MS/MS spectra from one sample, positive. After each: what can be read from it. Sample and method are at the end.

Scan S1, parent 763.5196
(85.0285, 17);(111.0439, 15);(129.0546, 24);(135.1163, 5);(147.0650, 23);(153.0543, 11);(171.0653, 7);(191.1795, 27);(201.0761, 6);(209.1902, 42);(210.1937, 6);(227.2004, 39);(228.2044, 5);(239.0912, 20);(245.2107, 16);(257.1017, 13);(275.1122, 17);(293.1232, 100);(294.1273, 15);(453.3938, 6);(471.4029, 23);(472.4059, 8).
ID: [M+H]+ of C40H74O13; a weak lead is CCCCCCCCCCCC(CC(=O)O)OC(=O)CC(CCCCCCCCCCC)OC1OC(C)C(O)C(O)C1OC1OC(C)C(O)C(O)C1O or something close to it. Confidence 0.55. It comes off at 16.8 min.
Peak formulas, by exact mass: m/z 85.0285 C4H5O2+ | m/z 111.0439 C6H7O2+ | m/z 129.0546 C6H9O3+ | m/z 135.1163 C10H15+ | m/z 147.0650 C6H11O4+ | m/z 153.0543 C8H9O3+ | m/z 171.0653 C8H11O4+ | m/z 191.1795 C14H23+ | m/z 201.0761 C9H13O5+ | m/z 209.1902 C14H25O+ | m/z 227.2004 C14H27O2+ | m/z 239.0912 C12H15O5+ | m/z 245.2107 C14H29O3+ | m/z 257.1017 C12H17O6+ | m/z 275.1122 C12H19O7+ | m/z 293.1232 C12H21O8+ | m/z 453.3938 C28H53O4+ | m/z 471.4029 C28H55O5+
Ranked candidates for C40H74O13 [M+H]+: CCCCCCCCCCCC(CC(=O)O)OC(=O)CC(CCCCCCCCCCC)OC1OC(C)C(O)C(O)C1OC1OC(C)C(O)C(O)C1O: 55% | something else: 45%

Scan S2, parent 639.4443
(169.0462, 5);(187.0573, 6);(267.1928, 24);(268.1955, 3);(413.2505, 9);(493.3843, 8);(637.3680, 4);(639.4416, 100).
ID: [M+Na]+ of C34H64O9; a weak lead is CCCCCCCCCCCC(CC(=O)O)OC(=O)CC(CCCCCCCCCCC)OC1OC(C)C(O)C(O)C1O or something close to it. Class: Fatty Acyls. Confidence 0.60. It comes off at 17.8 min.
Peak formulas, by exact mass: m/z 169.0462 C6H10NaO4+ | m/z 187.0573 C6H12NaO5+ | m/z 267.1928 C14H28NaO3+ | m/z 413.2505 C20H38NaO7+ | m/z 493.3843 C28H54NaO5+ | m/z 639.4416 C34H64NaO9+ (precursor)
Ranked candidates for C34H64O9 [M+Na]+: CCCCCCCCCCCC(CC(=O)O)OC(=O)CC(CCCCCCCCCCC)OC1OC(C)C(O)C(O)C1O: 60% | something else: 40%

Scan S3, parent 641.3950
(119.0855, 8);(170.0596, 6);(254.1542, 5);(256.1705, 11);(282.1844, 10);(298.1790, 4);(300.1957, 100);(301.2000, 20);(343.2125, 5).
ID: Tentative formulas, best first: C40H53N2O5+ (100% of fragment height). Low-mass fragments fit 119.0855 C9H11+. It comes off at 18.2 min.

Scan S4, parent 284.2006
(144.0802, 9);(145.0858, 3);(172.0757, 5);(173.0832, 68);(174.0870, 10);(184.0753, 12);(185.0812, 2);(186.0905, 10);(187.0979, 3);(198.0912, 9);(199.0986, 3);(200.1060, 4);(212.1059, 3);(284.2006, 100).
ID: Tentatively 3-methyl-2-[(E)-non-2-enyl]-1H-quinolin-4-one, CCCCCCC=CCc1[nH]c2ccccc2c(=O)c1C (C19H25NO, [M+H]+). Class: Quinolines and derivatives. Confidence 0.62. It comes off at 20.3 min.
Peak formulas, by exact mass: m/z 144.0802 C10H10N+ | m/z 172.0757 C11H10NO+ | m/z 173.0832 C11H11NO+• | m/z 184.0753 C12H10NO+ | m/z 186.0905 C12H12NO+ | m/z 198.0912 C13H12NO+ | m/z 200.1060 C13H14NO+ | m/z 212.1059 C14H14NO+ | m/z 284.2006 C19H26NO+ (precursor)
Ranked candidates for C19H25NO [M+H]+: 3-methyl-2-[(E)-non-2-enyl]-1H-quinolin-4-one, CCCCCCC=CCc1[nH]c2ccccc2c(=O)c1C: 62% | 2-methyl-3-[(Z)-non-2-enyl]-1H-quinolin-4-one, CCCCCCC=CCc1c(C)[nH]c2ccccc2c1=O: 6% | something else: 32%

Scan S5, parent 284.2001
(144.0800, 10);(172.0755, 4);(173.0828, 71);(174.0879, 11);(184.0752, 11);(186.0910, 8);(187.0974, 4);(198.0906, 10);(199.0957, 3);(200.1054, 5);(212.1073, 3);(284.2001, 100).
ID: Tentatively 3-methyl-2-[(E)-non-2-enyl]-1H-quinolin-4-one, CCCCCCC=CCc1[nH]c2ccccc2c(=O)c1C (C19H25NO, [M+H]+). Confidence 0.62. It comes off at 21.6 min.
Peak formulas, by exact mass: m/z 144.0800 C10H10N+ | m/z 172.0755 C11H10NO+ | m/z 173.0828 C11H11NO+• | m/z 184.0752 C12H10NO+ | m/z 186.0910 C12H12NO+ | m/z 198.0906 C13H12NO+ | m/z 212.1073 C14H14NO+ | m/z 284.2001 C19H26NO+ (precursor)
Ranked candidates for C19H25NO [M+H]+: 3-methyl-2-[(E)-non-2-enyl]-1H-quinolin-4-one, CCCCCCC=CCc1[nH]c2ccccc2c(=O)c1C: 62% | 2-methyl-3-[(Z)-non-2-enyl]-1H-quinolin-4-one, CCCCCCC=CCc1c(C)[nH]c2ccccc2c1=O: 6% | something else: 32%

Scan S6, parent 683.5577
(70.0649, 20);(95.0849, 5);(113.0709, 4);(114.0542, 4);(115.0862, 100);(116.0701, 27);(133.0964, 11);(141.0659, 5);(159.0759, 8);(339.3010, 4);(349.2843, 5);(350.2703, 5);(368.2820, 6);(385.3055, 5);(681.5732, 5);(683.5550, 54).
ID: C39H75N2O7+; most likely C39H74N2O7 as [M+H]+. No structure assigned. Confidence 0.90. It comes off at 22.4 min.
Peak formulas, by exact mass: m/z 70.0649 C4H8N+ | m/z 95.0849 C7H11+ | m/z 113.0709 C5H9N2O+ | m/z 114.0542 C5H8NO2+ | m/z 115.0862 C5H11N2O+ | m/z 116.0701 C5H10NO2+ | m/z 133.0964 C5H13N2O2+ | m/z 141.0659 C6H9N2O2+ | m/z 159.0759 C6H11N2O3+ | m/z 349.2843 C21H37N2O2+ | m/z 385.3055 C21H41N2O4+ | m/z 683.5550 C39H75N2O7+ (precursor)

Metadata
Organism: Burkholderia
Acquired on: impact
Sample metadata: time: 48 h; medium: LB; extract: ethyl acetate; strain: Burkholderia multivorans CF-1
Dataset: Burkholderia trimethoprim LB
Repository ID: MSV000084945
